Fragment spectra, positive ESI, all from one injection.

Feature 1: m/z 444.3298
444.3344 999 precursor
427.3028 649 C24H43O6+
315.1797 521 C16H27O6+
121.0671 115
165.0936 95
233.1886 85 C16H25O+
89.0592 29
ID: [M+NH4]+ of C24H42O6; a weak lead is CC(C)(C)CC(C)(C)c1ccc(OCCOCCOCCOCCOCCO)cc1 or something close to it. (p = 0.53). Retention 462 s.
Structure candidates for C24H42O6 [M+NH4]+, most likely first: CC(C)(C)CC(C)(C)c1ccc(OCCOCCOCCOCCOCCO)cc1, p=0.43; CCCCCC(C)(C)c1ccc(OCCOCCOCCOCCOCCO)cc1, p=0.05; not listed, p=0.52

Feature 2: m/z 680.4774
663.4512 999 C42H64O4P+
607.3884 331 C38H56O4P+
551.3273 256 C34H48O4P+
495.2631 253 C30H40O4P+
680.4744 144 precursor
439.2014 52 C26H32O4P+
ID: [M+NH4]+ of C42H63O4P, probably Tris(2,4-di-tert-butylphenyl)phosphate, CC(C)(C)c1ccc(OP(=O)(Oc2ccc(C(C)(C)C)cc2C(C)(C)C)Oc2ccc(C(C)(C)C)cc2C(C)(C)C)c(C(C)(C)C)c1. (p = 0.73). Retention 458 s.
Structure candidates for C42H63O4P [M+NH4]+, most likely first: Tris(2,4-di-tert-butylphenyl)phosphate, CC(C)(C)c1ccc(OP(=O)(Oc2ccc(C(C)(C)C)cc2C(C)(C)C)Oc2ccc(C(C)(C)C)cc2C(C)(C)C)c(C(C)(C)C)c1, p=0.73; tris(3,5-ditert-butylphenyl) phosphate, CC(C)(C)c1cc(OP(=O)(Oc2cc(C(C)(C)C)cc(C(C)(C)C)c2)Oc2cc(C(C)(C)C)cc(C(C)(C)C)c2)cc(C(C)(C)C)c1, p=0.04; not listed, p=0.23

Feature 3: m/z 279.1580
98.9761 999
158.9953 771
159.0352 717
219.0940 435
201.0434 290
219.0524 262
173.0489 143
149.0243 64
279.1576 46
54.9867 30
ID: Likely calcium adduct ion: CaC10H27N2O4+. (p = 0.73). Retention 457 s.

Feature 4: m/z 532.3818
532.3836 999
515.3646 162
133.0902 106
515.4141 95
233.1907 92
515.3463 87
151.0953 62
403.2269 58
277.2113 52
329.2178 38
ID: Composition C28H54NO8+; not identified further. This scan alone may not settle the call. Retention 460 s.

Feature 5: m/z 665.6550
548.5407 999 C36H70NO2+
264.2693 417 C18H34N+
648.4387 380
566.5536 363
665.6584 225 precursor
530.5236 137
277.2170 69 C18H29O2+
282.2851 61
278.2243 58
133.0858 52
ID: Likely the lipid Cer 42:2;O2 (C42H81NO3, [M+NH4]+). (p = 0.72). Retention 448 s.

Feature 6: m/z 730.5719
730.5728 999 precursor
339.2880 623 C21H39O3+
392.2919 316 C20H43NO4P+
589.5519 164 C39H73O3+
462.2991 43 C23H45NO6P+
294.3137 35 C20H40N+
712.5608 35 C41H79NO6P+
307.2997 29 C21H39O+
265.2522 19
ID: A weak lead: PE O-36:2, C41H80NO7P, [M+H]+. (p = 0.55). Retention 459 s.

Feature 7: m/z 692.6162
692.6163 999 precursor
100.1124 272 C6H14N+
319.1964 33
632.4638 30
575.5607 20
675.4553 19
83.0862 18 C6H11+
675.4282 17
675.5137 15
320.1897 13
ID: Likely formula C43H81NO5 ([M+H]+, ion C43H82NO5+). This scan alone may not settle the call. (p = 0.78). Retention 453 s.

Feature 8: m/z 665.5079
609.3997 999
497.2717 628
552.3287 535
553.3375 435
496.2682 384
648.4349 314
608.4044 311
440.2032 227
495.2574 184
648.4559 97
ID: Composition C41H70NaO5+; not identified further. This ion alone may not settle the call. Retention 458 s.

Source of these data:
Organism: Rattus norvegicus
Strain: low capacity runner (LCR)
Method: positive mode
Material: isolated skeletal muscle mitochondria (gastrocnemius)
Treatment: rest (no exercise)
Title: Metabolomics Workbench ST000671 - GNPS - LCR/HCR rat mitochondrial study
